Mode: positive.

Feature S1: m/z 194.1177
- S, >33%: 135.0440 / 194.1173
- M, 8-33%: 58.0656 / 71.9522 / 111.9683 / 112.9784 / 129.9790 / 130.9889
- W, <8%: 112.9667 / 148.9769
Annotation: Likely formula C11H16NO2 ([M]+, ion C11H16NO2+). (p = 0.81). Observed at 6.6 min.
Peak formulas, by exact mass: m/z 194.1173 C11H16NO2+ (precursor) | m/z 135.0440 C8H7O2+ loss of C3H9N | m/z 58.0656 C3H8N+ loss of C8H8O2
Structure candidates for C11H16NO2 [M]+, most likely first: (4-carboxyphenyl)methyl-trimethylazanium, C[N+](C)(C)Cc1ccc(C(=O)O)cc1, p=0.48 | (3-carboxyphenyl)methyl-trimethylazanium, C[N+](C)(C)Cc1cccc(C(=O)O)c1, p=0.03 | other, p=0.49

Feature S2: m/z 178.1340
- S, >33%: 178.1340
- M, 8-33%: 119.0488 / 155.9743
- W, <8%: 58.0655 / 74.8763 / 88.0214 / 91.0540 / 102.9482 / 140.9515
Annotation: Ion formula probably C10H16N3+. The call may need more than this one scan. Observed at 6.6 min.

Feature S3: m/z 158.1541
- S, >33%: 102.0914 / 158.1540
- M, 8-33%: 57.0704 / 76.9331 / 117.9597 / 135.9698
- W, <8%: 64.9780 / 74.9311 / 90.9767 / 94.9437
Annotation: Likely formula C9H19NO ([M+H]+, ion C9H20NO+). (p = 0.88). Observed at 6.6 min.
Peak formulas, by exact mass: m/z 158.1540 C9H20NO+ (precursor) | m/z 102.0914 C5H12NO+ loss of C4H8 | m/z 57.0704 C4H9+ loss of C5H11NO

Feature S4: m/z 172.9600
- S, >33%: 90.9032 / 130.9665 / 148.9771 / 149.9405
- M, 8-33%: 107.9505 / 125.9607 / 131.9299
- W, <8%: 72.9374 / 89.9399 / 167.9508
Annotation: Likely inorganic or metal-containing ion. (p = 0.80). Observed at 6.7 min.

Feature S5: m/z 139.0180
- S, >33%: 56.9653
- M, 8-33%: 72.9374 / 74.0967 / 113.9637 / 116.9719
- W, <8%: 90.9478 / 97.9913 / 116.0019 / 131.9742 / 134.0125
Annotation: Likely inorganic or metal-containing ion. (p = 0.80). Observed at 6.7 min.

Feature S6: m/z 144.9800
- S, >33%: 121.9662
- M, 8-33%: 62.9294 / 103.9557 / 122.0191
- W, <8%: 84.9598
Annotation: Likely inorganic or metal-containing ion. (p = 0.80). Observed at 6.7 min.

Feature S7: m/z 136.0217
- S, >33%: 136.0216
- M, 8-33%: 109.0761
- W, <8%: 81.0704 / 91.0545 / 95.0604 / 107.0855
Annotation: Likely inorganic or metal-containing ion. A better scan would help confirm this. (p = 0.73). Observed at 6.7 min.

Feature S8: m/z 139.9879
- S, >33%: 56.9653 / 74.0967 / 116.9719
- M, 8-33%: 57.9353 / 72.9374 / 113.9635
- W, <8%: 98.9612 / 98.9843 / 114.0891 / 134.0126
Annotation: Likely inorganic or metal-containing ion. (p = 0.80). Observed at 6.7 min.

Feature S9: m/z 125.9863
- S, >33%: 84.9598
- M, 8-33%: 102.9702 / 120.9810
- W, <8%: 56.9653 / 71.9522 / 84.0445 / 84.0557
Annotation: Likely calcium adduct ion: CaC3H4NO2+. (p = 0.65). Observed at 6.7 min.

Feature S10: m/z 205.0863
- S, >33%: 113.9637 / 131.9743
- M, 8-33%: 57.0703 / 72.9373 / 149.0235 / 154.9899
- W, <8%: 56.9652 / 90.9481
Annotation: The ion is C12H13O3+. A better scan would help confirm this. Some main peaks are unassigned, so the spectrum may be mixed. Observed at 6.8 min.

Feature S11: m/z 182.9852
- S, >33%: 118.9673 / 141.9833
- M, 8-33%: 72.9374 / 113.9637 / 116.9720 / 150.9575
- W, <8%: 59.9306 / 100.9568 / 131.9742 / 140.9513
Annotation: Likely inorganic or metal-containing ion. (p = 0.80). Observed at 6.8 min.

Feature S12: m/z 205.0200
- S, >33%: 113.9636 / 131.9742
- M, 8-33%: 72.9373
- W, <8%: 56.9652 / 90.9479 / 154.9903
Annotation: Likely inorganic or metal-containing ion. (p = 0.80). Observed at 6.9 min.

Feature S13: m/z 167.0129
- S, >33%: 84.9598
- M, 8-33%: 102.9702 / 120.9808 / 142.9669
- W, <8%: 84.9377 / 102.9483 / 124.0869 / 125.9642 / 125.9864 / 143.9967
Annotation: Likely inorganic or metal-containing ion. (p = 0.80). Observed at 6.9 min.

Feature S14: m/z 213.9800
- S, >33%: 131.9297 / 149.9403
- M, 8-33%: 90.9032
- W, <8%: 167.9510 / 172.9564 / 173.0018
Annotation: Likely inorganic or metal-containing ion. (p = 0.80). Observed at 7.0 min.

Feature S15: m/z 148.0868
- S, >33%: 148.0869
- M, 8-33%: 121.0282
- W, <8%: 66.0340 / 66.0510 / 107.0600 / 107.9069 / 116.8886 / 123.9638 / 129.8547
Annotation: The ion is C8H10N3+. A better scan would help confirm this. Observed at 7.0 min.

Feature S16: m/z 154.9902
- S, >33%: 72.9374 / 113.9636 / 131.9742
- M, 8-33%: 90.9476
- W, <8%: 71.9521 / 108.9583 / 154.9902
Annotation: Likely inorganic or metal-containing ion. (p = 0.80). Observed at 7.1 min.

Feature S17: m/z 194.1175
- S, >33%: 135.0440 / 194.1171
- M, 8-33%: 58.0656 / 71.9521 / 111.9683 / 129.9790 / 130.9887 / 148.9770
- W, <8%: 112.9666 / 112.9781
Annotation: Tentatively (4-carboxyphenyl)methyl-trimethylazanium, C[N+](C)(C)Cc1ccc(C(=O)O)cc1 (C11H16NO2, [M]+). Observed at 7.1 min.

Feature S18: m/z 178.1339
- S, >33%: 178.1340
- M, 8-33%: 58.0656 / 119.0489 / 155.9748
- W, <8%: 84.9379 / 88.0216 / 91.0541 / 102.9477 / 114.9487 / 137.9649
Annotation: Ion formula probably C10H16N3+. The call may need more than this one scan. Observed at 7.1 min.

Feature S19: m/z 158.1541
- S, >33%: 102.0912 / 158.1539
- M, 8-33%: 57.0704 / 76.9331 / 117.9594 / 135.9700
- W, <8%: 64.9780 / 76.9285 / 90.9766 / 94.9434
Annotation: Likely formula C9H19NO ([M+H]+, ion C9H20NO+). Observed at 7.1 min.

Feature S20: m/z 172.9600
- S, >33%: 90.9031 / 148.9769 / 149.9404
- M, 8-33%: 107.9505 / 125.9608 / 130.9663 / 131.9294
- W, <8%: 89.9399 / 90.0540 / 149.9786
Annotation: Likely inorganic or metal-containing ion. (p = 0.80). Observed at 7.2 min.

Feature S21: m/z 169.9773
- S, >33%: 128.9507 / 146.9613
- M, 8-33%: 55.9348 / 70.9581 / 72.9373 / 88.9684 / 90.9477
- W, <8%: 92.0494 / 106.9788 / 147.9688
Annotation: Likely inorganic or metal-containing ion. (p = 0.80). Observed at 7.2 min.

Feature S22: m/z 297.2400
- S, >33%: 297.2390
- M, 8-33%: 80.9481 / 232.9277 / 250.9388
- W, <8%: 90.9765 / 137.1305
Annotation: Likely inorganic or metal-containing ion. A better scan would help confirm this. (p = 0.78). Observed at 7.2 min.

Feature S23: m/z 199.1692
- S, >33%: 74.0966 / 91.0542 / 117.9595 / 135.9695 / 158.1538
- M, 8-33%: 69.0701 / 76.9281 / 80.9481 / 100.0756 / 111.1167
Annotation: Likely formula C12H22O2 ([M+H]+, ion C12H23O2+). Some main peaks are unassigned, so the spectrum may be mixed. Observed at 7.2 min.

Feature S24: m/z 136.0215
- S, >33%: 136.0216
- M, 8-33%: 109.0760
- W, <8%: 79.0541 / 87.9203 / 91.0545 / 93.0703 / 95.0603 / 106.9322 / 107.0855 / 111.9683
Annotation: Likely inorganic or metal-containing ion. A better scan would help confirm this. (p = 0.78). Observed at 7.2 min.

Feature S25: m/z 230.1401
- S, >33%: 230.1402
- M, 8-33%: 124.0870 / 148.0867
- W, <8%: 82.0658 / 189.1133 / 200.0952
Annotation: Ion formula probably C12H16N5+. (p = 0.87). Observed at 7.2 min.
Peak formulas, by exact mass: m/z 230.1402 C12H16N5+ (precursor) | m/z 189.1133 C10H13N4+ loss of C2H3N | m/z 148.0867 C8H10N3+ loss of C4H6N2 | m/z 124.0870 C6H10N3+ loss of C6H6N2 | m/z 82.0658 C5H8N+ loss of C7H8N4

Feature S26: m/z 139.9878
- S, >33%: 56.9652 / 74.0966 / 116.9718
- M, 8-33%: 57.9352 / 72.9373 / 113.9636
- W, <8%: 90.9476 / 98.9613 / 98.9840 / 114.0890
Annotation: Likely inorganic or metal-containing ion. (p = 0.80). Observed at 7.2 min.

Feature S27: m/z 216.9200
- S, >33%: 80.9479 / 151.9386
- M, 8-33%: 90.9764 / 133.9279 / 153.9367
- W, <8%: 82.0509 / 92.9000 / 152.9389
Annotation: Likely inorganic or metal-containing ion. (p = 0.80). Observed at 7.3 min.

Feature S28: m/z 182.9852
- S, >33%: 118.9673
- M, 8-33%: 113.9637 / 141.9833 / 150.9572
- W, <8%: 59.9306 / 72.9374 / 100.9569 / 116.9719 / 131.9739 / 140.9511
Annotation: Likely inorganic or metal-containing ion. (p = 0.80). Observed at 7.3 min.

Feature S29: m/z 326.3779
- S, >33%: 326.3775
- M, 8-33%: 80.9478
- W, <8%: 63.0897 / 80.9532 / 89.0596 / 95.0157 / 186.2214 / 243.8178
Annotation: Ion formula probably C22H48N+. Observed at 7.4 min.

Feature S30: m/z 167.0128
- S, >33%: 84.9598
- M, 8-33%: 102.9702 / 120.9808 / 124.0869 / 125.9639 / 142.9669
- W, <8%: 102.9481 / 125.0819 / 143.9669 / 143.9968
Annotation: Likely inorganic or metal-containing ion. (p = 0.80). Observed at 7.4 min.

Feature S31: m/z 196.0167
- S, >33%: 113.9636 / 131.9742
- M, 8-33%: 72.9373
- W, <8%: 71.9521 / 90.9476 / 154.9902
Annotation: Likely inorganic or metal-containing ion. (p = 0.80). Observed at 7.5 min.

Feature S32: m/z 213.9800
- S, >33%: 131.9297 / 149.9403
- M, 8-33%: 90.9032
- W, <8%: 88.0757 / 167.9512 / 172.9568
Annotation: Likely inorganic or metal-containing ion. (p = 0.80). Observed at 7.5 min.

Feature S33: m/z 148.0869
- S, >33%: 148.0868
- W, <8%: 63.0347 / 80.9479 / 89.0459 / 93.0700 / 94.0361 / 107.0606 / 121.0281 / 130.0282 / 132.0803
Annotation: Ion formula probably C8H10N3+. Observed at 7.5 min.

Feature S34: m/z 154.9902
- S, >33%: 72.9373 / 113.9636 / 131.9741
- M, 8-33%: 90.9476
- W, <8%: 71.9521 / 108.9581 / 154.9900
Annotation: Likely inorganic or metal-containing ion. (p = 0.80). Observed at 7.6 min.

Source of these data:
Mass spectrometer: Q Exactive
Run type: blank
Method: C18 positive mode Q Exactive
Project: ONR Primary - Human-Plasma
Keywords: GNPS, metabolomics, sleep, humans
